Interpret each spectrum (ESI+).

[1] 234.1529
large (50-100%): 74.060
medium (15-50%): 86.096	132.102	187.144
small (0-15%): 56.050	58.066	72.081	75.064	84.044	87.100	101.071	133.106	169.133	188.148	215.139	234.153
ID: [M+H]+ of C10H20N2O4; a weak lead is Ile-Thr, CCC(C)C(N)C(=O)NC(C(=O)O)C(C)O or something close to it. The selected precursor is its M+1 isotope peak. It comes off at 0.8 min.

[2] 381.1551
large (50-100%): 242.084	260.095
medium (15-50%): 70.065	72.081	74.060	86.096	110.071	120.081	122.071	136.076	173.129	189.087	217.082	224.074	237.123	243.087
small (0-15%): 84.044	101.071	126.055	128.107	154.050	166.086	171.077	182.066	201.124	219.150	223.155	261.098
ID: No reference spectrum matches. Formula: undetermined. Low-mass fragments fit 120.081 C8H10N+, 86.096 C5H12N+, 74.060 C3H8NO+, 72.081 C4H10N+, 70.065 C4H8N+. Possible markers: 120.081 (phenylalanine immonium), 86.096 (leucine or isoleucine immonium), 70.065 (proline immonium). It comes off at 1.5 min.

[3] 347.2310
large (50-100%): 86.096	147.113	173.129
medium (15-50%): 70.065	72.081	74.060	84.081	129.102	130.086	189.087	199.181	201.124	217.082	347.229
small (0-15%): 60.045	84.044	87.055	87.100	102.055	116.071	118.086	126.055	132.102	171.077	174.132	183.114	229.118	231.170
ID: Ion C15H31N4O5+, likely [M+H]+ of C15H30N4O5; structure open. It comes off at 1.5 min.

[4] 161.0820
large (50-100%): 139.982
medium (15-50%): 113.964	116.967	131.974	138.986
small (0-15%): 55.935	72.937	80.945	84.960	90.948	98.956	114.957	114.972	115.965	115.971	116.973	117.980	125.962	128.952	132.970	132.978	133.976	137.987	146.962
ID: Reads as inorganic or metal-containing ion. It comes off at 0.1 min.

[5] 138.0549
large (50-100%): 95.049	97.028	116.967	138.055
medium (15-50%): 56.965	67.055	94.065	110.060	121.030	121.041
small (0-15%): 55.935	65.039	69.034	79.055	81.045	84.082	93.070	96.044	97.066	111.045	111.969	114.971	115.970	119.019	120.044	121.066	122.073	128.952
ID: Ion formula probably C7H8NO2+. Possibly formed in the source. It comes off at 1.5 min.

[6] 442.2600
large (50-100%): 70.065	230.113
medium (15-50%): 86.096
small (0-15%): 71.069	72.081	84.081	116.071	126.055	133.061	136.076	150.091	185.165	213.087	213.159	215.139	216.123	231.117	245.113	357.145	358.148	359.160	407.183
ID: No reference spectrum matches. Formula: undetermined. Low-mass fragments fit 86.096 C5H12N+, 72.081 C4H10N+, 70.065 C4H8N+. Possible markers: 86.096 (leucine or isoleucine immonium), 70.065 (proline immonium). It comes off at 0.8 min.

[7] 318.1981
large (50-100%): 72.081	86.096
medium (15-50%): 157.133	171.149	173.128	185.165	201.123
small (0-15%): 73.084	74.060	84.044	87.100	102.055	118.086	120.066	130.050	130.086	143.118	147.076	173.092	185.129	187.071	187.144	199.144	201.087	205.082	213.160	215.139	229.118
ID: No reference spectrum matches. Formula: undetermined. Low-mass fragments fit 118.086 C5H12NO2+, 102.055 C4H8NO2+, 86.096 C5H12N+, 84.044 C4H6NO+, 72.081 C4H10N+. Possible markers: 86.096 (leucine or isoleucine immonium). It comes off at 0.5 min.

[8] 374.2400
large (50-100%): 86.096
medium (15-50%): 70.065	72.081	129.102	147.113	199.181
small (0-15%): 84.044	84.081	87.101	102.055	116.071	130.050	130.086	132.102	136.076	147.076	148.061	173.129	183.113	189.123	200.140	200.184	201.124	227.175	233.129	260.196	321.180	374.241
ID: Assigned ions: 199.181 C11H23N2O+, 86.096 C5H12N+. Ion formula probably C16H32N5O5+. It comes off at 1.4 min.

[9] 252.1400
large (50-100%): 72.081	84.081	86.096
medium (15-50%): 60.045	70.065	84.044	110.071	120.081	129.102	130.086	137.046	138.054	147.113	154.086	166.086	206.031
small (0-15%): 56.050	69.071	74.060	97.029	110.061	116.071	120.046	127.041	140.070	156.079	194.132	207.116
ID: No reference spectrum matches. Formula: undetermined. Low-mass fragments fit 120.081 C8H10N+, 86.096 C5H12N+, 84.081 C5H10N+, 72.081 C4H10N+, 70.065 C4H8N+. Possible markers: 120.081 (phenylalanine immonium), 86.096 (leucine or isoleucine immonium), 84.081 (lysine or pipecolate immonium). It comes off at 1.2 min.

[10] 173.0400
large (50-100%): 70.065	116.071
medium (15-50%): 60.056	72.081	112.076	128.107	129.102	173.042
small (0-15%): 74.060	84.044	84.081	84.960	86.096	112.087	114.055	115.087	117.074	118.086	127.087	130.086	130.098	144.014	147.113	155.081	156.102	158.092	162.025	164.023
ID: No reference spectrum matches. Formula: undetermined. Low-mass fragments fit 74.060 C3H8NO+, 70.065 C4H8N+. Possible markers: 70.065 (proline immonium). It comes off at 0.4 min.

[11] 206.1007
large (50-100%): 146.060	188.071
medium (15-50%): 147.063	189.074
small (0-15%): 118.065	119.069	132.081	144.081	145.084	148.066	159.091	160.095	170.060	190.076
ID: [M+H]+ of C11H12N2O2, probably Tryptophan, NC(Cc1c[nH]c2ccccc12)C(=O)O. The selected precursor is its M+1 isotope peak. It comes off at 1.0 min.

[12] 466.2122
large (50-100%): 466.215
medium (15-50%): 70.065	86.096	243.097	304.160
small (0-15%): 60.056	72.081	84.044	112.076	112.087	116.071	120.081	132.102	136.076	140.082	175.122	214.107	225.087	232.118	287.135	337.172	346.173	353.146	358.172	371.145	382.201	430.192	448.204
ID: Main product ions: 371.145 C16H23N2O8+, 304.160 C11H22N5O5+, 243.097 C10H15N2O5+, 112.087 C5H10N3+, 86.096 C5H12N+, 70.065 C4H8N+. Ion C17H32N5O10+, likely [M+H]+ of C17H31N5O10; structure open. It comes off at 0.8 min.
Possible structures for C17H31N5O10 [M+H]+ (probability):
- N=C(N)NCCCC(NCC(=O)C(O)C(O)C(O)CO)C(=O)NC(CCC(=O)O)C(=O)O (in silico) (0.10)
- NC(N)=NCCCC(NCC1(O)OCC(O)C(O)C1O)C(=O)NC(CCC(=O)O)C(=O)O (in silico) (0.07)
- not listed (0.83)

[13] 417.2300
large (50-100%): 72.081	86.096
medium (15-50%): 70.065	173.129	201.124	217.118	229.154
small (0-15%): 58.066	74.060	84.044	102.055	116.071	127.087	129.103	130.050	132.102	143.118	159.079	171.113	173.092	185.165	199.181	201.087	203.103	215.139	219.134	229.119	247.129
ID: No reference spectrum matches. Formula: undetermined. Low-mass fragments fit 102.055 C4H8NO2+, 86.096 C5H12N+, 74.060 C3H8NO+, 72.081 C4H10N+, 70.065 C4H8N+. Possible markers: 86.096 (leucine or isoleucine immonium), 70.065 (proline immonium). It comes off at 1.5 min.

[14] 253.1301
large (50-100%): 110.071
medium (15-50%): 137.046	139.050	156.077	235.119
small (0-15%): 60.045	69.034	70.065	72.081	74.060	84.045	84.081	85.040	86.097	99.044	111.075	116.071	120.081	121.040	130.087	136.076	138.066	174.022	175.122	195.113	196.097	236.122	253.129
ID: [M+H]+ of C11H16N4O3; a weak lead is Histidylproline, NC(Cc1c[nH]cn1)C(=O)N1CCCC1C(=O)O or something close to it. Likely class: Carboxylic acids and derivatives. It comes off at 0.8 min.
Possible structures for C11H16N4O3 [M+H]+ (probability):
- Histidylproline, NC(Cc1c[nH]cn1)C(=O)N1CCCC1C(=O)O (0.32)
- Pro-His, O=C(O)C(Cc1cnc[nH]1)NC(=O)C1CCCN1 (0.09)
- not listed (0.59)

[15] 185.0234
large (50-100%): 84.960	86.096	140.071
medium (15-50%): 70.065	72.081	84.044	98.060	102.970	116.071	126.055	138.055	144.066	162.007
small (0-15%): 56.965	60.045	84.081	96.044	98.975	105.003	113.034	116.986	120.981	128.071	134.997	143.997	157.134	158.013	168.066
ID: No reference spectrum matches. Formula: undetermined. Neutral losses: HCN to 158.013. Low-mass fragments fit 113.034 C4H5N2O2+, 60.045 C2H6NO+. It comes off at 0.7 min.

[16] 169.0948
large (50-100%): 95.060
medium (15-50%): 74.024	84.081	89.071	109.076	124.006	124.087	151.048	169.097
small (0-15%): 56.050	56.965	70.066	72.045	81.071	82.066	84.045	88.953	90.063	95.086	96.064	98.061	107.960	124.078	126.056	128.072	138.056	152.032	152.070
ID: Peaks explained: 109.076 C6H9N2+, 95.060 C5H7N2+, 89.071 C3H9N2O+, 84.081 C5H10N+, 74.024 C2H4NO2+, 72.045 C3H6NO+. Ion C8H13N2O2+, likely [M+H]+ of C8H12N2O2; structure open. It comes off at 0.3 min.

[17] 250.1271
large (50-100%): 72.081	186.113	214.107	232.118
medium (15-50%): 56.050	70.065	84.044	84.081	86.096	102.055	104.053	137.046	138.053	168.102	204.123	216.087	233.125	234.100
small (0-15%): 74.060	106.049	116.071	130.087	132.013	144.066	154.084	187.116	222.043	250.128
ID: Assigned ions: 232.118 C10H18NO5+, 214.107 C10H16NO4+, 186.113 C9H16NO3+, 72.081 C4H10N+. Ion C10H20NO6+, likely [M+H]+ of C10H19NO6; structure open. It comes off at 0.8 min.
Possible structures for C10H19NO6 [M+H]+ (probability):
- CC(C)C(NCC(=O)C(O)C(O)CO)C(=O)O (0.08)
- Conagenin, CC(O)C(C)C(O)C(=O)NC(C)(CO)C(=O)O (0.05)
- not listed (0.87)

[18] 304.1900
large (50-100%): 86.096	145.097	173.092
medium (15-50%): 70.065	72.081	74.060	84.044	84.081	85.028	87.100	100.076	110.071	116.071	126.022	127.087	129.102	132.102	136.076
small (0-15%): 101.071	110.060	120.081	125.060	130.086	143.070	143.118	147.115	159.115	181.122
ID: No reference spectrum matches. Formula: undetermined. Low-mass fragments fit 86.096 C5H12N+, 84.081 C5H10N+, 74.060 C3H8NO+, 72.081 C4H10N+, 70.065 C4H8N+. Possible markers: 86.096 (leucine or isoleucine immonium), 84.081 (lysine or pipecolate immonium), 70.065 (proline immonium). It comes off at 1.6 min.

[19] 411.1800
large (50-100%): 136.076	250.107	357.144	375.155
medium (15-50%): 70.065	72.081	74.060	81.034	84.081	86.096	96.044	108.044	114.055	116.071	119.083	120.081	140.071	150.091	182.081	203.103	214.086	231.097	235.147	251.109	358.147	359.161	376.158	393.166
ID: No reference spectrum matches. Formula: undetermined. Neutral losses: C6H8O6 to 235.147. Low-mass fragments fit 116.071 C5H10NO2+, 86.096 C5H12N+, 74.060 C3H8NO+, 72.081 C4H10N+, 70.065 C4H8N+. Possible markers: 86.096 (leucine or isoleucine immonium), 70.065 (proline immonium). It comes off at 0.7 min.

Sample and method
Organism: Mus musculus
Mass spectrometer: Q Exactive
Material: feces
Health: healthy
Treatment: air (control)
Genotype: Ldlr knockout
Time: age 15 weeks
Method: RPLC positive mode Q Exactive
Medium: high-fat diet
Dataset: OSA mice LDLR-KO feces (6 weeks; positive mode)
